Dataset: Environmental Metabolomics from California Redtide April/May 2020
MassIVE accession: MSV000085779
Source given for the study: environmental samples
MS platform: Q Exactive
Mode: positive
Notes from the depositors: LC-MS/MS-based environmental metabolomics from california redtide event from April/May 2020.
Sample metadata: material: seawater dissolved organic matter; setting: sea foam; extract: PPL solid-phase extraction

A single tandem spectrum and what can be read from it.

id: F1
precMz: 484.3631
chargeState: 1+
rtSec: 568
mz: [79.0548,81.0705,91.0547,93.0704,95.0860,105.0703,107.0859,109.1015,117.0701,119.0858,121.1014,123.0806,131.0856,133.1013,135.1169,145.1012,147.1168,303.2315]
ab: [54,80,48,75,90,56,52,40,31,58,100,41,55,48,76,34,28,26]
Tentative composition C27H50NO6+. Estimated probability 0.83.
Peak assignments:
  79.0548 C6H7+
  81.0705 C6H9+
  91.0547 C7H7+
  93.0704 C7H9+
  95.0860 C7H11+
  105.0703 C8H9+
  107.0859 C8H11+
  109.1015 C8H13+
  117.0701 C9H9+
  119.0858 C9H11+
  135.1169 C10H15+
